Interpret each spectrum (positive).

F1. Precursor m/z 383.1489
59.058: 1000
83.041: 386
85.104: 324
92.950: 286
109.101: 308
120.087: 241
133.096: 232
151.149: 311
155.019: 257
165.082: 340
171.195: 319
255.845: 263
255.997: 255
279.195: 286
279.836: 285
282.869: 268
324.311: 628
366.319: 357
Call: By mass alone: 133.096 C5H13N2O2+, 109.101 C8H13+. No formula scored well. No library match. RT = 10.7 min

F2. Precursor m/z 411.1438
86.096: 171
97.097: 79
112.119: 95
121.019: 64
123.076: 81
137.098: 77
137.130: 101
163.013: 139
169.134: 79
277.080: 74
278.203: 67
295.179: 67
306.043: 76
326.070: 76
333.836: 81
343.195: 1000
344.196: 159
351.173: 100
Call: By mass alone: 169.134 C9H17N2O+, 86.096 C5H12N+. Possible markers: 86.096 (leucine or isoleucine immonium). No formula scored well. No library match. RT = 10.7 min

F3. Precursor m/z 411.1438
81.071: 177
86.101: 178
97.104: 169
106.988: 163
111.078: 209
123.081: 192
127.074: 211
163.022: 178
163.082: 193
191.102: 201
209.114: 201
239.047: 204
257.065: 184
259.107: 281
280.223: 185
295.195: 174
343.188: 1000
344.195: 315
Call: No formula scored well. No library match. RT = 11.0 min

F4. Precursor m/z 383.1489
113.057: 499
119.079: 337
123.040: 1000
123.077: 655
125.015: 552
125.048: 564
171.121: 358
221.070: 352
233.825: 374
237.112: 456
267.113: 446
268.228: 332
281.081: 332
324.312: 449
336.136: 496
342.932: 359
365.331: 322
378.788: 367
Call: No formula scored well. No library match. RT = 11.0 min

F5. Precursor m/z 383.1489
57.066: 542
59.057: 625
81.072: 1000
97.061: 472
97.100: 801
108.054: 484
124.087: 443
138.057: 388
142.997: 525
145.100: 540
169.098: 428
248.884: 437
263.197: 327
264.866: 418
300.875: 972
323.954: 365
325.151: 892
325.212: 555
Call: By mass alone: 145.100 C11H13+, 142.997 C5H3O5+, 97.100 C7H13+. No formula scored well. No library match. RT = 10.9 min

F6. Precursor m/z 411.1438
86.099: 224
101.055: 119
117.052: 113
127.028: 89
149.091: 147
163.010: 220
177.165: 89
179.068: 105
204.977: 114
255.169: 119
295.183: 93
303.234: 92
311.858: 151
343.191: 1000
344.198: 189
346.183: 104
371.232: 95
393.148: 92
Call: By mass alone: 149.091 C5H13N2O3+. No formula scored well. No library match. RT = 10.5 min

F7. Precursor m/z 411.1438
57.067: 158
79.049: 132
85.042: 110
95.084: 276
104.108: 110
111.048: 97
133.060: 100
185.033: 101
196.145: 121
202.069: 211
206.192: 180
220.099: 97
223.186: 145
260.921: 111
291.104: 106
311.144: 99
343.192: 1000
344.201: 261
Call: By mass alone: 95.084 C7H11+. No formula scored well. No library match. RT = 10.6 min

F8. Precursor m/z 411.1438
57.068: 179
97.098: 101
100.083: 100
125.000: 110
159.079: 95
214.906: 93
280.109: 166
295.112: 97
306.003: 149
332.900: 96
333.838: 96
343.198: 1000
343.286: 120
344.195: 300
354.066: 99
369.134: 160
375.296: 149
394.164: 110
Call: Mass differences fit C2H2O to 369.134. No formula scored well. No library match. RT = 10.7 min

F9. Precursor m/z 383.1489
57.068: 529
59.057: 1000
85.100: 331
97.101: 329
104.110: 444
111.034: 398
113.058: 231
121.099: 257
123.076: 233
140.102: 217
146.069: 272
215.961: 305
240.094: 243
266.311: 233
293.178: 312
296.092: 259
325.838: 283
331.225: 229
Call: By mass alone: 97.101 C7H13+, 85.100 C6H13+. No formula scored well. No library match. RT = 10.5 min

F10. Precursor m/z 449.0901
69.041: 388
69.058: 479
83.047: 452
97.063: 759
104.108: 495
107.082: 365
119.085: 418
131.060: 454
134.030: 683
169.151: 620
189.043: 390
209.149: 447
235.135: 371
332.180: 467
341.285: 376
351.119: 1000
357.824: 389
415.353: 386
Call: By mass alone: 131.060 C8H7N2+, 119.085 C9H11+. No formula scored well. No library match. RT = 11.2 min

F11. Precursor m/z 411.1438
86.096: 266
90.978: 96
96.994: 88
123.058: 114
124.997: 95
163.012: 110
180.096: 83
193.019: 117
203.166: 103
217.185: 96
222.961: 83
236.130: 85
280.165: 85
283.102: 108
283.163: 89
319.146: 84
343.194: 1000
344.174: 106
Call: By mass alone: 86.096 C5H12N+. Possible markers: 86.096 (leucine or isoleucine immonium). No formula scored well. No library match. RT = 10.4 min

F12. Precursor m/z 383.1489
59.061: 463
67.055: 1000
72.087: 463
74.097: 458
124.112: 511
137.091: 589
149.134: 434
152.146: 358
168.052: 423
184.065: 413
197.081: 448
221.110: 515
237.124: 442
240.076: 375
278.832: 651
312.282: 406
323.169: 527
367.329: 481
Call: By mass alone: 124.112 C8H14N+, 59.061 C2H7N2+. No formula scored well. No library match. RT = 10.4 min

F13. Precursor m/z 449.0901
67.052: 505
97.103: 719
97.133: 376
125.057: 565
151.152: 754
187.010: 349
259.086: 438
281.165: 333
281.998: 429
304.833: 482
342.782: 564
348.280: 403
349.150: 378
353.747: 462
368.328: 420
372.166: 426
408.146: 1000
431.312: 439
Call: No formula scored well. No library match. RT = 11.3 min

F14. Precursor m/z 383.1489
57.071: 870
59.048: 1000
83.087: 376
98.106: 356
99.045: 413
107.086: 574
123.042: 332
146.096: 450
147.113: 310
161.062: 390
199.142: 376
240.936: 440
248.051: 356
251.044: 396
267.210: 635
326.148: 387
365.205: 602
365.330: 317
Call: By mass alone: 146.096 C10H12N+, 107.086 C8H11+, 59.048 C3H7O+, 57.071 C4H9+. No formula scored well. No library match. RT = 11.3 min

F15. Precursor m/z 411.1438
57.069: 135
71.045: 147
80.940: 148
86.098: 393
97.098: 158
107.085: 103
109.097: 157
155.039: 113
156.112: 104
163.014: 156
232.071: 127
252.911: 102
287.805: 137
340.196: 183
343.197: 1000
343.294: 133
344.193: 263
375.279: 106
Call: By mass alone: 156.112 C7H14N3O+, 107.085 C8H11+, 57.069 C4H9+. No formula scored well. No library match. RT = 10.9 min

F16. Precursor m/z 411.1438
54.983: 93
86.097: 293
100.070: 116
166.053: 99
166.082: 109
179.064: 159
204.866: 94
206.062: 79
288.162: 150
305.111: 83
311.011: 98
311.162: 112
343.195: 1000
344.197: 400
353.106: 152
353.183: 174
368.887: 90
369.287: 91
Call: By mass alone: 86.097 C5H12N+. Possible markers: 86.097 (leucine or isoleucine immonium). No formula scored well. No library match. RT = 11.2 min

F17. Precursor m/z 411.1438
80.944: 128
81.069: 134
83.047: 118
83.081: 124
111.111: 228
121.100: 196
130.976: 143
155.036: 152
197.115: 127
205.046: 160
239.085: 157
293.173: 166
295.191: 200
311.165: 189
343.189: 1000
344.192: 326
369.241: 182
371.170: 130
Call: No formula scored well. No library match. RT = 10.5 min

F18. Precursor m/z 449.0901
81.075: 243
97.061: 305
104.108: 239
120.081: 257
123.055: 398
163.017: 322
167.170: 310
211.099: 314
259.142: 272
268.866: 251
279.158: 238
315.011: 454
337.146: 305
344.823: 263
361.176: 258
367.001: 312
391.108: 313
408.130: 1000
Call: By mass alone: 120.081 C8H10N+. Possible markers: 120.081 (phenylalanine immonium). No formula scored well. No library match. RT = 10.6 min

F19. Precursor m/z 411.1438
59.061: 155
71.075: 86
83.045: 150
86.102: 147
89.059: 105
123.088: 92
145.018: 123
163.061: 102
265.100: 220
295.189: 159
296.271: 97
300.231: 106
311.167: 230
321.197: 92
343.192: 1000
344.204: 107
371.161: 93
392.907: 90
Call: By mass alone: 89.059 C4H9O2+, 59.061 C2H7N2+. No formula scored well. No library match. RT = 11.3 min

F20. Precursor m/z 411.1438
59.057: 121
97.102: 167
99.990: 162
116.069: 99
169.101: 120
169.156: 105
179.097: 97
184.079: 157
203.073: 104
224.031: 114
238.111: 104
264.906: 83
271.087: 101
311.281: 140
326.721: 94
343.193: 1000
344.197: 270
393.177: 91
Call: By mass alone: 169.101 C13H13+. No formula scored well. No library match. RT = 10.4 min

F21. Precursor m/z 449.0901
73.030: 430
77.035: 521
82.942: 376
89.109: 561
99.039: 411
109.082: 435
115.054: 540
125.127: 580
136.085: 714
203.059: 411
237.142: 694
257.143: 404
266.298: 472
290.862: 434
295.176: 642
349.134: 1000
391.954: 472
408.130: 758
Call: By mass alone: 115.054 C9H7+. No formula scored well. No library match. RT = 10.8 min

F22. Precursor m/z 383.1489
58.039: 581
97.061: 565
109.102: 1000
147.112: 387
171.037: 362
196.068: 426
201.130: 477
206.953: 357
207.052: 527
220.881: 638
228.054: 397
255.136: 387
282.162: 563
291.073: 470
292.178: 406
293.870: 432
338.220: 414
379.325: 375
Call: By mass alone: 147.112 C6H15N2O2+. No formula scored well. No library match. RT = 11.2 min

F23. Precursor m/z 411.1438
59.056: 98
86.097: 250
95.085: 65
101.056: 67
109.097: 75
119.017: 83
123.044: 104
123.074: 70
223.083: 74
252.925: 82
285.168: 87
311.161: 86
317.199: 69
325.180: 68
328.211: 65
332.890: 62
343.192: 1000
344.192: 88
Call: By mass alone: 95.085 C7H11+, 86.097 C5H12N+. Possible markers: 86.097 (leucine or isoleucine immonium). No formula scored well. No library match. RT = 11.2 min

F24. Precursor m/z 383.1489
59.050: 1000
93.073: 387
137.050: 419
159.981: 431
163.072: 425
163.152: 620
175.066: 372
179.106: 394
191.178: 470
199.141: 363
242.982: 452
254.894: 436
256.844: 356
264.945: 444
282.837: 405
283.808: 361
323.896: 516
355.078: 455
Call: No formula scored well. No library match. RT = 11.1 min

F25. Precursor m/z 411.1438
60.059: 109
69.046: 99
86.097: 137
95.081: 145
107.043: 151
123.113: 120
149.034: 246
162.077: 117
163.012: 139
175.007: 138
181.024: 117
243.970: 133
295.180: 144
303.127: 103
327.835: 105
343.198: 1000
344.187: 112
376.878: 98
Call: No formula scored well. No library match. RT = 10.8 min

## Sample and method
Organism: Homo sapiens
MS platform: 6520 Quadrupole Time-of-Flight LC/MS
Study design: In vitro metabolism of curcumin by human liver microsomes, analysed by LC-MS to detect curcumin metabolites.
Preparation in this study: Curcumin incubated with human liver microsomes in vitro; analysed by LC-QTOF MS on an Agilent 6520.
Sample: setting: in vitro incubation; treatment: curcumin; material: human liver microsomes
Title: curcumin metabolite by human liver microsomes in vitro
Tags: curcumin, metabolite
Repository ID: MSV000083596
